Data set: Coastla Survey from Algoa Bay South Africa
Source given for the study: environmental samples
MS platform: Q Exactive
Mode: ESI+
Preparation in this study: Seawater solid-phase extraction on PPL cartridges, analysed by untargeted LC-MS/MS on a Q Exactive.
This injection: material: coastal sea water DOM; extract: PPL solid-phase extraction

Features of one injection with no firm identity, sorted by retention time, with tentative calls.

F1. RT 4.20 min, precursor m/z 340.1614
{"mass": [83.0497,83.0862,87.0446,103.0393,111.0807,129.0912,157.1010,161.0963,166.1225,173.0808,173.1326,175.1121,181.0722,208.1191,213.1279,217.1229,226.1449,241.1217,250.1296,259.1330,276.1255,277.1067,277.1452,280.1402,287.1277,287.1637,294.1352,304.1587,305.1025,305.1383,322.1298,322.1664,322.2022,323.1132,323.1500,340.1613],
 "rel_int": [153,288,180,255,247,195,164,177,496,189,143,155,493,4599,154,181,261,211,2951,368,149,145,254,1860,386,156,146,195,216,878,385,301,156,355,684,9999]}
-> Mass differences fit C2H4O2 to 280.1402, C5H8O4 to 208.1191. Low-mass fragments fit 111.0807 C7H11O+, 103.0393 C4H7O3+, 83.0862 C6H11+. No confident formula. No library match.

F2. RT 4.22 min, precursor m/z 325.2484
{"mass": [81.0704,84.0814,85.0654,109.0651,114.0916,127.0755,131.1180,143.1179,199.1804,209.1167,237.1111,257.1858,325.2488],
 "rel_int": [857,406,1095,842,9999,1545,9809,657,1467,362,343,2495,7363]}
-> Mass differences fit C5H8 to 257.1858. C18H33N2O3+; most likely C18H32N2O3 as [M+H]+. No structure assigned. (p = 0.84)

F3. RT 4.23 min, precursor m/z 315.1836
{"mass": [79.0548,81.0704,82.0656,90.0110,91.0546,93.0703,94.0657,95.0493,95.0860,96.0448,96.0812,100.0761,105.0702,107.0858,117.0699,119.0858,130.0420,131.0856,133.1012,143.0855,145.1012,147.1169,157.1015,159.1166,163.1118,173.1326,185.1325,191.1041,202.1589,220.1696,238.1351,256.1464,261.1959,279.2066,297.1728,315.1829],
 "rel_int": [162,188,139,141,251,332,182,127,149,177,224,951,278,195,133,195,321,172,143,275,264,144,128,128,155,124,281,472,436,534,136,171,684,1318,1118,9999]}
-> Mass differences fit H2O to 297.1728. Low-mass fragments fit 105.0702 C8H9+, 100.0761 C5H10NO+, 93.0703 C7H9+. No confident formula. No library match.

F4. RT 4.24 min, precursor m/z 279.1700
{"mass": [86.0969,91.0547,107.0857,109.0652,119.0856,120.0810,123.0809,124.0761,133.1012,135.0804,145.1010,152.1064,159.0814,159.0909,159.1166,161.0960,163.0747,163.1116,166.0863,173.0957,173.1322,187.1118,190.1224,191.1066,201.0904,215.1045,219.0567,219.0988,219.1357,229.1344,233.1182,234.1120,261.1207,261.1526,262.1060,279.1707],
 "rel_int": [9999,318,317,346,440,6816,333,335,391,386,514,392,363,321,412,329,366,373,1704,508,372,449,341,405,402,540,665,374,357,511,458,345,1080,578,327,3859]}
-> [M+H]+ of C15H22N2O3; a weak lead is H-Leu-Phe-OH, CC(C)CC(N)C(=O)NC(Cc1ccccc1)C(=O)O or something close to it. Likely class: Carboxylic acids and derivatives. (p = 0.56).
Candidates for C15H22N2O3 [M+H]+, with the chance of each: 0.26 H-Leu-Phe-OH, CC(C)CC(N)C(=O)NC(Cc1ccccc1)C(=O)O | 0.07 H-Ile-Phe, CCC(C)C(N)C(=O)NC(Cc1ccccc1)C(=O)O | 0.67 other

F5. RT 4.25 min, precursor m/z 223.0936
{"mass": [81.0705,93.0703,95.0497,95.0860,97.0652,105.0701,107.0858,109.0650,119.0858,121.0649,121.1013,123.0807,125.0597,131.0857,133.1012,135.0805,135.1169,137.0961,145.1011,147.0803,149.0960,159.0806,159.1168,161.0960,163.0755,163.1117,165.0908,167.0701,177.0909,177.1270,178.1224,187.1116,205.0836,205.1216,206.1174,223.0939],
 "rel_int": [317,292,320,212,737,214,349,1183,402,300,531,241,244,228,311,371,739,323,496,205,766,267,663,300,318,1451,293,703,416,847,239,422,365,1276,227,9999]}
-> Mass differences fit H2O to 205.0836. C10H16NaO4+; most likely C10H16O4 as [M+Na]+. No structure assigned. (p = 0.76)

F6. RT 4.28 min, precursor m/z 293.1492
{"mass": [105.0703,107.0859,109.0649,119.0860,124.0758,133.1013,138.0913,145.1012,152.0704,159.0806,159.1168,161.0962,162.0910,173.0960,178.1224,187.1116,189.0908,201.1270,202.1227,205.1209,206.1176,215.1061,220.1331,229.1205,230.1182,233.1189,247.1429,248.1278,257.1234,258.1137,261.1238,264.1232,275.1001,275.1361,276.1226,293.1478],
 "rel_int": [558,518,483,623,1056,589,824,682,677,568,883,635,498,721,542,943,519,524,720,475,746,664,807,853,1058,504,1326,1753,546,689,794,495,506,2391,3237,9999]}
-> Mass differences fit NH3 to 276.1226, CH4O to 261.1238, H2O + NH3 to 258.1137, CH3NO to 248.1278. Low-mass fragments fit 159.1168 C12H15+, 138.0913 C8H12NO+, 124.0758 C7H10NO+. No confident formula. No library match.

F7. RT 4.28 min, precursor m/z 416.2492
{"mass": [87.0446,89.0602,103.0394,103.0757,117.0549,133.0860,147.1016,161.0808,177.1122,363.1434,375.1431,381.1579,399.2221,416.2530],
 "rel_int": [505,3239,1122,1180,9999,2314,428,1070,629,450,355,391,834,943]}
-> Assigned ions: 117.0549 C5H9O3+, 103.0757 C5H11O2+, 103.0394 C4H7O3+, 89.0602 C4H9O2+. [M+NH4]+ of C17H34O10; a weak lead is COC(=O)COCCOCCOCCOCCOCCOCCOCCO or something close to it. Likely class: Carboxylic acids and derivatives. (p = 0.52).
Candidates for C17H34O10 [M+NH4]+, with the chance of each: 0.38 COC(=O)COCCOCCOCCOCCOCCOCCOCCO | 0.62 other

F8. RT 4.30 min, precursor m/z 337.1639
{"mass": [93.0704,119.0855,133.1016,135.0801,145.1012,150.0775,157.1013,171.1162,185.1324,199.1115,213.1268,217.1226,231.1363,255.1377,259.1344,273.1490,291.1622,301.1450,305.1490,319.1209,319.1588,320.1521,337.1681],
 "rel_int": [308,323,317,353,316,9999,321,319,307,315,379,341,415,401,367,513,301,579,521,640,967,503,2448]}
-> Ion formula C18H25O6+; adduct and structure open. A better scan would help confirm this. Much of the strong signal is not assigned to this ion.

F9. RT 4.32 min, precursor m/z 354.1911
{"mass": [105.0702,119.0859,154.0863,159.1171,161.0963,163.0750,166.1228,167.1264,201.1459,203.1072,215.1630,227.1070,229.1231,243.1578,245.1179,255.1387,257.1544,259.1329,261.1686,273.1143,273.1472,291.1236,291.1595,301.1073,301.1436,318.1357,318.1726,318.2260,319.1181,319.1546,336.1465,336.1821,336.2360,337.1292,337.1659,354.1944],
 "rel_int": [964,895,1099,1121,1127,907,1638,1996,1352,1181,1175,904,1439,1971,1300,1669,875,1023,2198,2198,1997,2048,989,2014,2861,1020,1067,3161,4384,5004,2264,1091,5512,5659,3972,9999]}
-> Mass differences fit NH3 to 337.1659, H2O to 336.1821, H2O + NH3 to 319.1546. Low-mass fragments fit 166.1228 C10H16NO+, 159.1171 C12H15+, 154.0863 C8H12NO2+. No confident formula. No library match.

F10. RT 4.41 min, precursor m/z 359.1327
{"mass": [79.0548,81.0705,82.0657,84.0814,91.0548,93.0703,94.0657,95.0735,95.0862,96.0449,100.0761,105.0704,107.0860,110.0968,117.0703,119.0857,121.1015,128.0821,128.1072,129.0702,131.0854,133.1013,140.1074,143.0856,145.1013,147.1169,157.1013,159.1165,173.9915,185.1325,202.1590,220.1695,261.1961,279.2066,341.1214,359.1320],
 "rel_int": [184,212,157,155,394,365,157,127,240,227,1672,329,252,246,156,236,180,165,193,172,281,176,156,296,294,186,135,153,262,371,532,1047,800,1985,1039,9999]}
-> Low-mass fragments fit 100.0761 C5H10NO+, 93.0703 C7H9+, 91.0548 C7H7+. Often a marker: 91.0548 (benzyl or tropylium); isomers are possible. No confident formula. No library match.

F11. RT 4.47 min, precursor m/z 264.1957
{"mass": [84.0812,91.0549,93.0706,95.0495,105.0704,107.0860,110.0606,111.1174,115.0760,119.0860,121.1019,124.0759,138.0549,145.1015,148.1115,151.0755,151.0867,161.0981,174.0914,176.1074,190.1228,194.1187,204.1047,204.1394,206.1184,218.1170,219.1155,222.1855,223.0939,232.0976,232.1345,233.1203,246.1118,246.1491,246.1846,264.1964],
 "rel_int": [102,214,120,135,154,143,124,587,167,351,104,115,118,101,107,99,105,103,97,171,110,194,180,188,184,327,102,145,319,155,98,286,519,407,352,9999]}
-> Mass differences fit C2H2O to 222.1855. Best ion formula, uncertain: C16H26NO2+. (p = 0.77)

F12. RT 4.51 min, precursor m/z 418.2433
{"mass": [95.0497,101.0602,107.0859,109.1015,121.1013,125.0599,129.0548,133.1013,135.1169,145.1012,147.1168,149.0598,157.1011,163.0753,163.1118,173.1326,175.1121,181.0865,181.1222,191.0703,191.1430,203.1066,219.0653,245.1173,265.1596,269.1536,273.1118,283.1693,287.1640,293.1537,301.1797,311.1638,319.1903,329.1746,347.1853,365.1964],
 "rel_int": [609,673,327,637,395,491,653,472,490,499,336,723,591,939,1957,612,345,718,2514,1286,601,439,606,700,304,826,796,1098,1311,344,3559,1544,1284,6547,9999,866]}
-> Assigned ions: 347.1853 C20H27O5+, 329.1746 C20H25O4+, 301.1797 C19H25O3+, 287.1640 C18H23O3+, 181.1222 C11H17O2+, 163.1118 C11H15O+. Best ion formula, uncertain: C20H36NO8+. (p = 0.62)

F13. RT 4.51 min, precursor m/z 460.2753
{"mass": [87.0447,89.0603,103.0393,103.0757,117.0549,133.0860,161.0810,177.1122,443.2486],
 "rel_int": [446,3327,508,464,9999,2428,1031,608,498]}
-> Likely COC(=O)COCCOCCOCCOCCOCCOCCOCCOCCO (C19H38O11, [M+NH4]+). Likely class: Carboxylic acids and derivatives. (p = 0.74).
Candidates for C19H38O11 [M+NH4]+, with the chance of each: 0.74 COC(=O)COCCOCCOCCOCCOCCOCCOCCOCCO | 0.05 O=C(O)CCOCCOCCOCCOCCOCCOCCOCCOCCO | 0.21 other

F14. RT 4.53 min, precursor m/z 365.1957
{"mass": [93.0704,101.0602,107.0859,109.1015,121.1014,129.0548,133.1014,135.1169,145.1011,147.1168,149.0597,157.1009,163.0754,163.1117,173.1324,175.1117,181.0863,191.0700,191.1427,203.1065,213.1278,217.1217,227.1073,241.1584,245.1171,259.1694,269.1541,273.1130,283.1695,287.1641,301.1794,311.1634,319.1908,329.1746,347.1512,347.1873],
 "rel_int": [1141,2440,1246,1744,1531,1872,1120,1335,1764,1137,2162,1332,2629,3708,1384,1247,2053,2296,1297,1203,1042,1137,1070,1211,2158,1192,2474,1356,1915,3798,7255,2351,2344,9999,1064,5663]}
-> Mass differences fit H2O to 347.1873, 2 H2O to 329.1746, CH2O2 to 319.1908. Fragment formulas: 347.1873 C20H27O5+, 329.1746 C20H25O4+, 287.1641 C18H23O3+, 163.1117 C11H15O+. C20H29O6+; most likely C20H28O6 as [M+H]+. No structure assigned. (p = 0.87)

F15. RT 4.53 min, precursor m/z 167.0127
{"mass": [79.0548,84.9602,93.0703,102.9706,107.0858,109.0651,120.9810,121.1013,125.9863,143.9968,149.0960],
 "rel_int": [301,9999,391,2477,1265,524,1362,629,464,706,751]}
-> Reads as inorganic or metal-containing ion. (p = 0.80)

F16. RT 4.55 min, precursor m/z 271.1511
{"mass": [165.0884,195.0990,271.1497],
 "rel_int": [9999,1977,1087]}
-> Best ion formula, uncertain: C10H19N6O3+. This ion alone may not settle the call. (p = 0.89)
